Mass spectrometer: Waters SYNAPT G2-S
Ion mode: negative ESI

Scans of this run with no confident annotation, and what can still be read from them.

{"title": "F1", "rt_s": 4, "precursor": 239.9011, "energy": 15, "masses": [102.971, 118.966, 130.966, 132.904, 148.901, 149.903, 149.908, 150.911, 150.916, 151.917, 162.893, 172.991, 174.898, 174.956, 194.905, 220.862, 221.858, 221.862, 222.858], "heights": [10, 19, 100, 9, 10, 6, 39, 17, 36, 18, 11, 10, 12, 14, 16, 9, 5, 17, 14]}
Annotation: Likely inorganic or metal-containing ion. A better scan would help confirm this.

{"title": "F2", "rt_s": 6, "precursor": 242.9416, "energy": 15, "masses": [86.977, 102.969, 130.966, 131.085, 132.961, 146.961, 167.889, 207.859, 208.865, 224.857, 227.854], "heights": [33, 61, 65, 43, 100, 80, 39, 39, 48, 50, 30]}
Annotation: Likely inorganic or metal-containing ion. A better scan would help confirm this.

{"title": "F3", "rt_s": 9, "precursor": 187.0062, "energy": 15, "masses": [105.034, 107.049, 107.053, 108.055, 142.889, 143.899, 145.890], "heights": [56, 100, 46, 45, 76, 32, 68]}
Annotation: Ion formula C7H7O4S-; adduct and structure open. A better scan would help confirm this. Much of the strong signal is not assigned to this ion.

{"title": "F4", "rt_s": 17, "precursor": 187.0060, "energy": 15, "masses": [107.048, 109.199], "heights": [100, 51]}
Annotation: Ion formula C7H7O4S-; adduct and structure open. A better scan would help confirm this. Much of the strong signal is not assigned to this ion.

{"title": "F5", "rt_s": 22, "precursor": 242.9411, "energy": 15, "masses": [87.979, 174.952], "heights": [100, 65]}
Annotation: Likely inorganic or metal-containing ion. A better scan would help confirm this.

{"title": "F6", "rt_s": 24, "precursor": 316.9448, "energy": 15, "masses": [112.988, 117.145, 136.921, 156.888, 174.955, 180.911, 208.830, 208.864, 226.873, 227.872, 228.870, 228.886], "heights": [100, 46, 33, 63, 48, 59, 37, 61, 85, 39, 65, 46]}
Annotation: Likely inorganic or metal-containing ion. A better scan would help confirm this.

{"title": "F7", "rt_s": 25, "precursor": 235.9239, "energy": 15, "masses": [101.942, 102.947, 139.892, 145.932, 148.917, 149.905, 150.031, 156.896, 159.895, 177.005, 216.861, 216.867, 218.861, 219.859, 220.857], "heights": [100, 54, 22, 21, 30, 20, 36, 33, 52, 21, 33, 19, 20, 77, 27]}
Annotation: Likely inorganic or metal-containing ion. A better scan would help confirm this.

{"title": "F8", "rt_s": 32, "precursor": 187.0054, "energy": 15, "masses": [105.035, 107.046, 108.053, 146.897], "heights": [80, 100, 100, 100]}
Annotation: Ion formula C7H7O4S-; adduct and structure open. A better scan would help confirm this. Much of the strong signal is not assigned to this ion.

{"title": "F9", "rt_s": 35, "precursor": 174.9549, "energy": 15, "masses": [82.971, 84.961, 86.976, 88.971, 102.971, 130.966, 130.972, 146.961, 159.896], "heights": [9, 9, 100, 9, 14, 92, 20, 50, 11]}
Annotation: Likely inorganic or metal-containing ion.

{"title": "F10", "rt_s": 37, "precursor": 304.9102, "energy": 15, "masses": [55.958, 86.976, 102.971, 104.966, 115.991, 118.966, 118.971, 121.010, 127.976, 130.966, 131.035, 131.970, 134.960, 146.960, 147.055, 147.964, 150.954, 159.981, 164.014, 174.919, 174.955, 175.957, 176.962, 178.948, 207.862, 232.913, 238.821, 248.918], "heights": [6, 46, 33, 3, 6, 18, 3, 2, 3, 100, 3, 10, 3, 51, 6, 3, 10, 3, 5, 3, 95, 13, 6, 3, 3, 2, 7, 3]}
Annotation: Likely inorganic or metal-containing ion.

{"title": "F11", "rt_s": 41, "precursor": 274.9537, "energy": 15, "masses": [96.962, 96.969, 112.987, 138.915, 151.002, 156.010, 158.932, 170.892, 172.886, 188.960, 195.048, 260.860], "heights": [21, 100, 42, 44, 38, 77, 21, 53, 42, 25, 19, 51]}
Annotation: Likely inorganic or metal-containing ion. A better scan would help confirm this.

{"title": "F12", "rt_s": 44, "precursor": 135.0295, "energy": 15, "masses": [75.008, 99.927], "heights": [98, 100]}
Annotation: Ion formula C4H7O5-; adduct and structure open.

{"title": "F13", "rt_s": 45, "precursor": 149.0086, "energy": 15, "masses": [85.029, 87.010, 101.150, 109.733, 149.009], "heights": [24, 100, 22, 19, 53], "ann": ["", "C3H3O3- (CH2O3 lost)", "", "", "precursor"]}
Annotation: C4H5O6-; most likely C4H6O6 as [M-H]-. No structure assigned. A better scan would help confirm this.
Structure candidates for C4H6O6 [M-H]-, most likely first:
- Tartaric acid, O=C(O)C(O)C(O)C(=O)O 0.21
- acetyl 2-hydroperoxyethaneperoxoate, CC(=O)OOC(=O)COO 0.10
- 2-acetyloxyperoxyacetic acid, CC(=O)OOOCC(=O)O 0.05
- other 0.64

{"title": "F14", "rt_s": 45, "precursor": 179.0552, "energy": 15, "masses": [75.009, 99.044, 117.052, 125.023, 145.891, 179.055], "heights": [100, 23, 21, 20, 23, 83], "ann": ["C2H3O3-", "C5H7O2- (CH4O4 lost)", "", "", "", "precursor"]}
Annotation: C6H11O6-; most likely C6H12O6 as [M-H]-. No structure assigned.
Structure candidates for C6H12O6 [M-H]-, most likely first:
- 2,3,4,5-tetrahydroxyhexanoic acid, CC(O)C(O)C(O)C(O)C(=O)O 0.30
- other 0.70

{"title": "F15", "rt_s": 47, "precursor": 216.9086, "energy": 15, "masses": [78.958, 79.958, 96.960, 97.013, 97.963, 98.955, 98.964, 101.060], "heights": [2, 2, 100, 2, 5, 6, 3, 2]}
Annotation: Likely inorganic or metal-containing ion. A better scan would help confirm this.

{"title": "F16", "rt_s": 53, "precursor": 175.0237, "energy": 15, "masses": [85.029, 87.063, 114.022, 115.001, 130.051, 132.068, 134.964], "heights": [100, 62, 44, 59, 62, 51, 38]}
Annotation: Best ion formula, uncertain: C6H7O6-. A better scan would help confirm this. Much of the strong signal is not assigned to this ion.

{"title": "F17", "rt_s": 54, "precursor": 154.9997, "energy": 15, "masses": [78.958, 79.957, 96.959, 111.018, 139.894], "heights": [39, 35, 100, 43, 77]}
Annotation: Best ion formula, uncertain: C6H3O5-. Another ion of the same compound would help confirm this. Much of the strong signal is not assigned to this ion.

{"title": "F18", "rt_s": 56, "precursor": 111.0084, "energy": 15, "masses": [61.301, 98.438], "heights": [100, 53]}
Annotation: Ion formula C5H3O3-; adduct and structure open. Possibly formed in the source. Much of the strong signal is not assigned to this ion.

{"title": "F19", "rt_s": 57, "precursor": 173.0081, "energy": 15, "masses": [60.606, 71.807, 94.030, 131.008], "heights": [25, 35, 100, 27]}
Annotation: Best ion formula, uncertain: C6H5O6-. A better scan would help confirm this. Much of the strong signal is not assigned to this ion.
